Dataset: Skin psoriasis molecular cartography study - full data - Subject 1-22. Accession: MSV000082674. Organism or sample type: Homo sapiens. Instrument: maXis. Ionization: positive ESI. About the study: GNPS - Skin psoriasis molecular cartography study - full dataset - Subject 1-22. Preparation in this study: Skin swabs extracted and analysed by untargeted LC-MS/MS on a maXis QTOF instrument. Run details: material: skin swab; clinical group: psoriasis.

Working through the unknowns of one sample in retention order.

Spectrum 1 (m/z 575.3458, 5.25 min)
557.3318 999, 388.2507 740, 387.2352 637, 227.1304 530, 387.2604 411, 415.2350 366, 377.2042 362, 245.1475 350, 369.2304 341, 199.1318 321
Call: Ion formula C29H51O11+; adduct and structure open. This scan alone may not settle the call.

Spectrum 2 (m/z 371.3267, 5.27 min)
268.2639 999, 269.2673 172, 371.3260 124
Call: Tentative composition C21H43N2O3+. Confidence 0.77.
Annotated peaks: 371.3260 precursor; 268.2639 C17H34NO+ loss of C4H9NO2

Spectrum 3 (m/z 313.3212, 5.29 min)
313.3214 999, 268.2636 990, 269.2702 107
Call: Ion C19H41N2O+, likely [M+H]+ of C19H40N2O; structure open. This scan alone may not settle the call. Confidence 0.75.
Ranked candidates for C19H40N2O [M+H]+: N-[3-(dimethylamino)propyl]tetradecanamide, CCCCCCCCCCCCCC(=O)NCCCN(C)C: 0.34; N-[2-(dimethylamino)ethyl]pentadecanamide, CCCCCCCCCCCCCCC(=O)NCCN(C)C: 0.08; N-[3-(dimethylamino)propyl]-2-hexyloctanamide, CCCCCCC(CCCCCC)C(=O)NCCCN(C)C: 0.03; N-[2-(dimethylamino)ethyl]-N-methyltetradecanamide, CCCCCCCCCCCCCC(=O)N(C)CCN(C)C: 0.03; not listed: 0.52
Annotated peaks: 313.3214 precursor; 268.2636 C17H34NO+ loss of C2H7N

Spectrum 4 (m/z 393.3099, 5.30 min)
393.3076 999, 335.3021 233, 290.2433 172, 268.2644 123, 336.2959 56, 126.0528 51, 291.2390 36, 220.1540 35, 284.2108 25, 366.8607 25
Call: Tentative composition C21H42N2NaO3+. Another ion of the same compound would help confirm this. Confidence 0.85.
Annotated peaks: 393.3076 precursor; 335.3021 C19H40N2NaO+ loss of C2H2O2; 291.2390 C16H32N2NaO+ loss of C5H10O2; 290.2433 C17H33NNaO+ loss of C4H9NO2; 268.2644 C17H34NO+ loss of C4H8NNaO2; 126.0528 C4H9NNaO2+

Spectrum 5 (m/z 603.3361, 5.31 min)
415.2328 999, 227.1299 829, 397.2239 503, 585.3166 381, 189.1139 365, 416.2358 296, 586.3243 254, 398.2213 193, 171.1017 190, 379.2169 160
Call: Tentative composition C30H51O12+. This scan alone may not settle the call.

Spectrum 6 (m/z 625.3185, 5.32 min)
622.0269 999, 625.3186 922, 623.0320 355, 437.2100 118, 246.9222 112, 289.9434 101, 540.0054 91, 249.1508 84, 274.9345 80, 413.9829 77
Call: Tentative composition C30H50NaO12+. This scan alone may not settle the call. Some main peaks are unassigned, so the spectrum may be mixed.

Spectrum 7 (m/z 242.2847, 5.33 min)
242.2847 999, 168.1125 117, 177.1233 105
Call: Tentative composition C16H36N+. This scan alone may not settle the call.

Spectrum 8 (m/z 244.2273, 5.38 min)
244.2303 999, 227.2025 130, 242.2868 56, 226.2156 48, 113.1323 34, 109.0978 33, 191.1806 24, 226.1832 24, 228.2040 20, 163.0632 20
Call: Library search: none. No confident formula. Neutral losses: H2O to 226.2156. Low-mass fragments fit 113.1323 C8H17+.

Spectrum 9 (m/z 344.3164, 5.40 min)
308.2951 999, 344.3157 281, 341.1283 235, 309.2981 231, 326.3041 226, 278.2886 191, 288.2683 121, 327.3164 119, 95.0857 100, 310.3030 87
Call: Ion C20H42NO3+, likely [M+H]+ of C20H41NO3; structure open. This scan alone may not settle the call. Confidence 0.81.
Annotated peaks: 344.3157 precursor; 326.3041 C20H40NO2+ loss of H2O; 308.2951 C20H38NO+ loss of 2 H2O; 95.0857 C7H11+

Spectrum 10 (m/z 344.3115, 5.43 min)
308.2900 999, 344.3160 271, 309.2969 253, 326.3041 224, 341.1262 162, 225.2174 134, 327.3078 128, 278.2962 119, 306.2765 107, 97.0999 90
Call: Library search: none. No confident formula. Neutral losses: 2 H2O to 308.2900. Low-mass fragments fit 97.0999 C7H13+.

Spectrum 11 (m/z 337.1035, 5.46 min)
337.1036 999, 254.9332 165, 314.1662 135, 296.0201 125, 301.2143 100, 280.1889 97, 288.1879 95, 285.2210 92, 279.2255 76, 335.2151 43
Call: Tentative composition C18H18NaO5+. Another ion of the same compound would help confirm this.

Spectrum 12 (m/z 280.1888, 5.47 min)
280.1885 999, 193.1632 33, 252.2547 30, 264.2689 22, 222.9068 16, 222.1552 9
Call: Tentative composition C14H27NNaO3+. This scan alone may not settle the call.

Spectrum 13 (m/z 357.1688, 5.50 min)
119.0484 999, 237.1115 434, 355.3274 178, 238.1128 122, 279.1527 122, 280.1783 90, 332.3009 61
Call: Tentative composition C21H25O5+. This scan alone may not settle the call. Confidence 0.78.
Annotated peaks: 237.1115 C13H17O4+ loss of C8H8O; 119.0484 C8H7O+

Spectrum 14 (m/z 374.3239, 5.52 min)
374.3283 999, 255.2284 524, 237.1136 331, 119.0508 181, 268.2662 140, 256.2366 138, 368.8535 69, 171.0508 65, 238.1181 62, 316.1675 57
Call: Tentative composition C21H44NO4+. This scan alone may not settle the call. Some main peaks are unassigned, so the spectrum may be mixed.

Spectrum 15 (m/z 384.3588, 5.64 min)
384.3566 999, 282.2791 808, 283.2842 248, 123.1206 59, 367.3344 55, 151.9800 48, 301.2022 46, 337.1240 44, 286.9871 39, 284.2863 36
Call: Tentative composition C22H46N3O2+. This scan alone may not settle the call. Confidence 0.79.
Ranked candidates for C22H45N3O2 [M+H]+: 2-(4-aminobutanoylamino)-2-ethylhexadecanamide, CCCCCCCCCCCCCCC(CC)(NC(=O)CCCN)C(N)=O: 0.13; not listed: 0.87
Annotated peaks: 384.3566 precursor; 367.3344 C22H43N2O2+ loss of NH3; 282.2791 C18H36NO+ loss of C4H10N2O
